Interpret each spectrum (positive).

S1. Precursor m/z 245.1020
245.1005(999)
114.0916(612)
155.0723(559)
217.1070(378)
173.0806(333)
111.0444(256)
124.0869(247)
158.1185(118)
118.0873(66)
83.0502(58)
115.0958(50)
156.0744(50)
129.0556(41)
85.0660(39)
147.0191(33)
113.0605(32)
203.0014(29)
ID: Precursor loses CO to 217.1070. tR 145 s.

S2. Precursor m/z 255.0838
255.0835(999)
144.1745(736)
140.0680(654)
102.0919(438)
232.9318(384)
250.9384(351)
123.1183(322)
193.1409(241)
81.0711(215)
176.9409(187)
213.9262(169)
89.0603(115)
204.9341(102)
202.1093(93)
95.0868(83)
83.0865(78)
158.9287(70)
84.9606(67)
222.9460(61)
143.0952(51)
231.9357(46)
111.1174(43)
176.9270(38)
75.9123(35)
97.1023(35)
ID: Small ions: 123.1183 C9H15+, 95.0868 C7H11+, 89.0603 C4H9O2+, 83.0865 C6H11+, 81.0711 C6H9+. tR 139 s.

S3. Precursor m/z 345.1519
345.1513(999) C14H26NaO8+ precursor
155.0720(151) C8H11O3+
232.9309(51)
133.0871(42) C6H13O3+
111.0452(42) C6H7O2+
102.0927(41)
217.1091(38) C10H17O5+
156.0754(38)
203.8759(38)
122.1628(37)
112.1246(29)
100.1080(26)
ID: Tentative composition C14H26NaO8+. A better scan would help confirm this. tR 150 s.
Structure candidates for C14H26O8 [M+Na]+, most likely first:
  bis[2-(2-hydroxyethoxy)ethyl] hexanedioate, O=C(CCCCC(=O)OCCOCCO)OCCOCCO 0.29
  bis[2-(methoxymethoxy)ethyl] hexanedioate, COCOCCOC(=O)CCCCC(=O)OCCOCOC 0.08
  not listed 0.63

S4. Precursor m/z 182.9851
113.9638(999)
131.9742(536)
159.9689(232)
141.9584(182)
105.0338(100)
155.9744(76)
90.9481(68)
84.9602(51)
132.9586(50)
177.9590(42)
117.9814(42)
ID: Likely inorganic or metal-containing ion. tR 137 s.

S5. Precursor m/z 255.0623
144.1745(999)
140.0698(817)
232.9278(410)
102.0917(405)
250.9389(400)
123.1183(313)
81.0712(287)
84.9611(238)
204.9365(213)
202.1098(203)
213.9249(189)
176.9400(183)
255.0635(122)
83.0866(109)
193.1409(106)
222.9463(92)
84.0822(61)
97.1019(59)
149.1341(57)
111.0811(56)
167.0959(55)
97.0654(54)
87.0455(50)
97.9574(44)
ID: Tentative composition C10H16KO5+. This ion alone may not settle the call. Much of the strong signal is not assigned to this ion. tR 143 s.

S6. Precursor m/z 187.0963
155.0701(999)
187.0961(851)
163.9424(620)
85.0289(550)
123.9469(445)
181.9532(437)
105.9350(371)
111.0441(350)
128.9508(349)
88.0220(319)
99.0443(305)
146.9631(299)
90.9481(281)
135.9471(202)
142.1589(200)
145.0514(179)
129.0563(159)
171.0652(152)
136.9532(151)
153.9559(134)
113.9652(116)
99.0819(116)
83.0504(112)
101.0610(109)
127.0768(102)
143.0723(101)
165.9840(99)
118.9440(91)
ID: Tentative composition C9H15O4+. tR 150 s.

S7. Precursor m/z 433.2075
155.0700(999) C8H11O3+
433.2055(287) C20H33O10+ precursor
173.0806(213) C8H13O4+
217.1076(165) C10H17O5+
111.0443(104) C6H7O2+
156.0760(86)
83.0505(82) C5H7O+
389.1875(61)
ID: Tentatively 1,4,7,14,17,20-hexaoxacyclohexacosane-8,13,21,26-tetrone, O=C1CCCCC(=O)OCCOCCOC(=O)CCCCC(=O)OCCOCCO1 (C20H32O10, [M+H]+). Class: Carboxylic acids and derivatives. tR 143 s.
Structure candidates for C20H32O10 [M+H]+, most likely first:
  1,4,7,14,17,20-hexaoxacyclohexacosane-8,13,21,26-tetrone, O=C1CCCCC(=O)OCCOCCOC(=O)CCCCC(=O)OCCOCCO1 0.66
  not listed 0.34

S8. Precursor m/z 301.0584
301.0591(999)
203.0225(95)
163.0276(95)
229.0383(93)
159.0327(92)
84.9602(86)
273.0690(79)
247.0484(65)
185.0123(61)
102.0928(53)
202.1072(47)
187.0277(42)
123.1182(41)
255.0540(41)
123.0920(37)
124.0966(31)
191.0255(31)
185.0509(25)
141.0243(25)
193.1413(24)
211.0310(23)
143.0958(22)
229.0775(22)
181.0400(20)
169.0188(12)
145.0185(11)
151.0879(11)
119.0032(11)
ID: Likely metal adduct ion. tR 144 s.

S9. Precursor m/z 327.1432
155.0723(999) C8H11O3+
111.0444(424) C6H7O2+
217.1105(222)
327.1441(83) C16H23O7+ precursor
156.0752(72)
89.0607(57) C4H9O2+
129.0562(48) C6H9O3+
102.0927(46)
123.1177(46) C9H15+
103.0772(43) C5H11O2+
ID: Tentative composition C16H23O7+. tR 147 s.

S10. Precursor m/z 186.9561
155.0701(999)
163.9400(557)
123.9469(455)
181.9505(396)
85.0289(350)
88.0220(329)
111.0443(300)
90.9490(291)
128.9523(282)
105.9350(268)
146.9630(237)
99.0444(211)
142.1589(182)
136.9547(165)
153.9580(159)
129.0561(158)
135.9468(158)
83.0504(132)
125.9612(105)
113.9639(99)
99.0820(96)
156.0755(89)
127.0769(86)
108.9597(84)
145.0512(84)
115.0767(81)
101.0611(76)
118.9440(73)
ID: Likely inorganic or metal-containing ion. A better scan would help confirm this. tR 151 s.

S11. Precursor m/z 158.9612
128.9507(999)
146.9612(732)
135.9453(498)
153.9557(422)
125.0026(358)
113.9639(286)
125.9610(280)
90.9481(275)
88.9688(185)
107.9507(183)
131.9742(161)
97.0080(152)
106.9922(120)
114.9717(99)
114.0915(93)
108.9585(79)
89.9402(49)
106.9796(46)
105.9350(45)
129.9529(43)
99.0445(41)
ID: Likely inorganic or metal-containing ion. tR 148 s.

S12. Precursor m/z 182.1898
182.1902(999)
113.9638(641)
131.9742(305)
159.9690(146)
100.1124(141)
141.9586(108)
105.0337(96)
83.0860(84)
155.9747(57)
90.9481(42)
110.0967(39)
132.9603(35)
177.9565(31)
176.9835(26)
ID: Ion formula C12H24N+; adduct and structure open. Much of the strong signal is not assigned to this ion. tR 147 s.

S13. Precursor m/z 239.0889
239.0885(999) C10H16NaO5+ precursor
89.0602(102) C4H9O2+
194.9462(53)
95.0869(47) C7H11+
81.0712(46) C6H9+
195.1249(36)
217.9626(33)
109.1022(27) C8H13+
133.0872(19) C6H13O3+
84.9606(17)
85.1023(15) C6H13+
83.0866(13) C6H11+
218.9315(13)
158.1557(12)
200.9211(9)
111.9441(7)
ID: Tentatively Lactone G (AA-DEG), O=C1CCCCC(=O)OCCOCCO1 (C10H16O5, [M+Na]+). This ion alone may not settle the call. tR 134 s.

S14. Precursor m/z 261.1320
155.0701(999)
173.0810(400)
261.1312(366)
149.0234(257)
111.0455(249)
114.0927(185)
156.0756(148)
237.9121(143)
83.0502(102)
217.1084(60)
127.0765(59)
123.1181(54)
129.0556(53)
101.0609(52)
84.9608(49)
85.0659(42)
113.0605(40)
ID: Probably not a sample metabolite as such: magnesium adduct ion, MgC12H19N3O2+. tR 132 s.

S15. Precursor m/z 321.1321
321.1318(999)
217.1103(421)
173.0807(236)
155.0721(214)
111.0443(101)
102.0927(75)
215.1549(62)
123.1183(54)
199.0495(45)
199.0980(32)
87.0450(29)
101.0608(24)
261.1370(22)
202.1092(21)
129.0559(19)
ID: Small ions: 123.1183 C9H15+, 87.0450 C4H7O2+. tR 150 s.

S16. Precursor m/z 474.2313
216.1228(999) C10H18NO4+
260.1124(642) C11H18NO6+
474.2333(580) C22H36NO10+ precursor
123.1171(332) C9H15+
159.0652(274) C7H11O4+
217.1293(142)
102.0927(137) C5H12NO+
81.0710(124) C6H9+
99.0452(74) C5H7O2+
203.0565(67) C8H11O6+
261.1201(66)
89.0611(62) C4H9O2+
115.0401(50) C5H7O3+
84.0819(48) C5H10N+
ID: Tentative composition C22H36NO10+. tR 144 s.

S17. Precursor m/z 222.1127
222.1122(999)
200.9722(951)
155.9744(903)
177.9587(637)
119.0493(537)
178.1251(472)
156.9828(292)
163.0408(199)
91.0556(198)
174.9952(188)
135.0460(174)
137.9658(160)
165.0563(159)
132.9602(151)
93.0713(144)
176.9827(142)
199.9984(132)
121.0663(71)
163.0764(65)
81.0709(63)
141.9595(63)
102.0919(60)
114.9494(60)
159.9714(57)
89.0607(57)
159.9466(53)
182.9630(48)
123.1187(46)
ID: Ion formula C12H16NO3+; adduct and structure open. Much of the strong signal is not assigned to this ion. tR 138 s.

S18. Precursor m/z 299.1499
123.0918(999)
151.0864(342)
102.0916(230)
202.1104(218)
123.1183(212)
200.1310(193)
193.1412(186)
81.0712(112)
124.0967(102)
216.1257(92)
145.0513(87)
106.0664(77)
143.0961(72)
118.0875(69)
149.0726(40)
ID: Precursor loses C6H8O6 to 123.1183. Small ions: 123.1183 C9H15+, 118.0875 C5H12NO2+, 81.0712 C6H9+. Formula candidates: C16H19N4O2+ (score 0.30, explains 87%). tR 150 s.

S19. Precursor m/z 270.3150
270.3152(999) C18H40N+ precursor
186.2214(107) C12H28N+ (loss of C6H12)
84.9611(12)
187.2272(12)
192.9136(11)
248.9051(10)
85.1024(9) C6H13+
210.9236(8)
102.1290(7) C6H16N+
266.9136(6)
ID: Tentative composition C18H40N+. Class: Organonitrogen compounds. A better scan would help confirm this. tR 149 s.

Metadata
Organism or sample type: Homo sapiens
Mass spectrometer: Q Exactive
Study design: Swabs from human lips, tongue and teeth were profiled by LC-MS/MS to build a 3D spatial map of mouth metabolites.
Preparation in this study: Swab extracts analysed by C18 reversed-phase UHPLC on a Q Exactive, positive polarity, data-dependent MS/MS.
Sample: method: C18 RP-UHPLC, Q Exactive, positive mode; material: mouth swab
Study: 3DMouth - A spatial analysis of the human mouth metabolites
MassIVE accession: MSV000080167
